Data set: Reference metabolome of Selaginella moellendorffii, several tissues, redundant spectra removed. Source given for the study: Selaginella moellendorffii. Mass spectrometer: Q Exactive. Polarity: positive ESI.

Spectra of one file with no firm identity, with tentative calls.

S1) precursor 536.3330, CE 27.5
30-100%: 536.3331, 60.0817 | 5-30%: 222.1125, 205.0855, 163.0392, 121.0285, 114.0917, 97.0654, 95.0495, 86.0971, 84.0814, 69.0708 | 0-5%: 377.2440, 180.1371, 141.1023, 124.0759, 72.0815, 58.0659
Low-mass fragments fit 141.1023 C7H13N2O+, 124.0759 C7H10NO+, 114.0917 C6H12NO+, 97.0654 C6H9O+, 95.0495 C6H7O+, 86.0971 C5H12N+, 84.0814 C5H10N+, 72.0815 C4H10N+. Possible markers: 86.0971 (leucine or isoleucine immonium).

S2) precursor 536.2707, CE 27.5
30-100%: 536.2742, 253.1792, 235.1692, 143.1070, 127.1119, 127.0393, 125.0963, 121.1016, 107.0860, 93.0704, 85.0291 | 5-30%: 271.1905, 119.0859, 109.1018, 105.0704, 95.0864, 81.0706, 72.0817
Best ion formula, uncertain: C24H42NO12+.
Assigned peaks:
72.0817 C4H10N+
81.0706 C6H9+
85.0291 C4H5O2+
93.0704 C7H9+
95.0864 C7H11+
105.0704 C8H9+
107.0860 C8H11+
109.1018 C8H13+
119.0859 C9H11+
121.1016 C9H13+
125.0963 C8H13O+
127.0393 C6H7O3+
127.1119 C8H15O+
143.1070 C8H15O2+
235.1692 C15H23O2+
271.1905 C15H27O4+
536.2742 precursor

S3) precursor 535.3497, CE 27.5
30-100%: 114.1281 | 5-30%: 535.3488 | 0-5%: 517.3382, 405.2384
Low-mass fragments fit 114.1281 C7H16N+. Formula candidates: C28H47N4O6+, score 0.49.

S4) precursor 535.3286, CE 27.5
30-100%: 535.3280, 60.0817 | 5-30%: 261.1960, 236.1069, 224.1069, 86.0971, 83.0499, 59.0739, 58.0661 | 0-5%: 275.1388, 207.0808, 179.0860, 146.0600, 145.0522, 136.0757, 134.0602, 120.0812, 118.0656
Low-mass fragments fit 136.0757 C8H10NO+, 120.0812 C8H10N+, 86.0971 C5H12N+. Possible markers: 86.0971 (leucine or isoleucine immonium).

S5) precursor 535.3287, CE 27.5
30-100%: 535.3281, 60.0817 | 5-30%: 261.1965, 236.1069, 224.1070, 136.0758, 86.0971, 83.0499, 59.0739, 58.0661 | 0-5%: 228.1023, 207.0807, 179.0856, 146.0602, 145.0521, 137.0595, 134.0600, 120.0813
Low-mass fragments fit 136.0758 C8H10NO+, 120.0813 C8H10N+, 86.0971 C5H12N+. Possible markers: 86.0971 (leucine or isoleucine immonium).

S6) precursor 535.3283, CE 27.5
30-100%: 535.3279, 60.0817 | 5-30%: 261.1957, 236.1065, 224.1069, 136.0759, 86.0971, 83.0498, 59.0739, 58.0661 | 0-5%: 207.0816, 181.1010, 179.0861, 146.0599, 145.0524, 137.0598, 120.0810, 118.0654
Low-mass fragments fit 146.0599 C9H8NO+, 136.0759 C8H10NO+, 120.0810 C8H10N+, 118.0654 C8H8N+, 86.0971 C5H12N+, 83.0498 C5H7O+. Possible markers: 86.0971 (leucine or isoleucine immonium).

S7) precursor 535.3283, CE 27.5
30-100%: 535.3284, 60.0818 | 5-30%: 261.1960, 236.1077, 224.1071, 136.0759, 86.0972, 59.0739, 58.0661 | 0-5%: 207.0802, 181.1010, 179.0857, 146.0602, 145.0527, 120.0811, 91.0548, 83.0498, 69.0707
Low-mass fragments fit 136.0759 C8H10NO+, 120.0811 C8H10N+, 83.0498 C5H7O+.

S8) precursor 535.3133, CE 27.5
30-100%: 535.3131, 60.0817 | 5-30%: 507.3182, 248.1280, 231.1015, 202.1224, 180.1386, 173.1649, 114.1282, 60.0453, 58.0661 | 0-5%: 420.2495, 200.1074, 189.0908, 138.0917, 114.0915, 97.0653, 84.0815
Precursor loses CO to 507.3182. Low-mass fragments fit 173.1649 C9H21N2O+, 138.0917 C8H12NO+, 114.1282 C7H16N+, 114.0915 C6H12NO+, 97.0653 C6H9O+.

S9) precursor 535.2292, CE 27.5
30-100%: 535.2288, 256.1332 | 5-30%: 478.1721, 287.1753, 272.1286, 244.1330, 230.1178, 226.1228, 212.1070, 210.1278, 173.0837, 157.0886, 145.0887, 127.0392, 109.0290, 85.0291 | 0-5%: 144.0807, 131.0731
Low-mass fragments fit 127.0392 C6H7O3+, 109.0290 C6H5O2+, 85.0291 C4H5O2+. Formula candidates: C26H35N2O10+, score 0.43.

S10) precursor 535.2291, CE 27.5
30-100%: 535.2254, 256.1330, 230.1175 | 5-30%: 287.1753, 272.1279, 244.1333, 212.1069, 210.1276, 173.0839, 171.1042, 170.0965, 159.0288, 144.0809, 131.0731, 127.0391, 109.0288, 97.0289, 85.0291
Low-mass fragments fit 170.0965 C12H12N+, 144.0809 C10H10N+, 127.0391 C6H7O3+, 109.0288 C6H5O2+, 97.0289 C5H5O2+, 85.0291 C4H5O2+. Formula candidates: C26H35N2O10+, score 0.46.

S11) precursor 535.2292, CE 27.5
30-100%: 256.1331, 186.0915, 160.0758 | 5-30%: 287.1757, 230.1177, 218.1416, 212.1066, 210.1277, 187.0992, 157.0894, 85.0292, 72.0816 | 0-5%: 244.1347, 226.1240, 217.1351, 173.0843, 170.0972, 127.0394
Formula candidates: C26H35N2O10+, score 0.46.

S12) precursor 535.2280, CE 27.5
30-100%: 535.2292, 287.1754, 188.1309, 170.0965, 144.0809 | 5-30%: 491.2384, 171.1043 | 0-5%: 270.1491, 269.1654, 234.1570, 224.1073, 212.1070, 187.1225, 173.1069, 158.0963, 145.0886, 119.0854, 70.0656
Best ion formula, uncertain: C26H35N2O10+.
Assigned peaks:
144.0809 C10H10N+
158.0963 C11H12N+
170.0965 C12H12N+
171.1043 C12H13N+•
188.1309 C12H16N2+•
269.1654 C17H21N2O+
287.1754 C17H23N2O2+
491.2384 C25H35N2O8+ loss of CO2
535.2292 precursor

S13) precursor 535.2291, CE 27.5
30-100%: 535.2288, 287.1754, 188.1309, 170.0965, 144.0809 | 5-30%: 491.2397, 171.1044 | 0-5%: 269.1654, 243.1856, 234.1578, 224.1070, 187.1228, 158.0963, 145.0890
Best ion formula, uncertain: C26H35N2O10+.
Assigned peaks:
144.0809 C10H10N+
158.0963 C11H12N+
170.0965 C12H12N+
171.1044 C12H13N+•
188.1309 C12H16N2+•
269.1654 C17H21N2O+
287.1754 C17H23N2O2+
491.2397 C25H35N2O8+ loss of CO2
535.2288 precursor

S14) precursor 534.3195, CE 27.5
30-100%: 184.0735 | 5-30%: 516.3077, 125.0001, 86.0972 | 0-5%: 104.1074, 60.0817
Likely the lipid PC 18:2 (C26H48NO8P, [M+H]+).
Assigned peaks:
60.0817 C3H10N+
86.0972 C5H12N+
104.1074 C5H14NO+
125.0001 C2H6O4P+
184.0735 C5H15NO4P+
516.3077 C26H47NO7P+ loss of H2O

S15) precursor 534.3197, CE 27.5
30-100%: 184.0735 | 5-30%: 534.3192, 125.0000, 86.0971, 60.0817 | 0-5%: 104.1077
Likely the lipid PC 18:2 (C26H48NO8P, [M+H]+).
Assigned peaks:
60.0817 C3H10N+
86.0971 C5H12N+
125.0000 C2H6O4P+
184.0735 C5H15NO4P+
534.3192 precursor
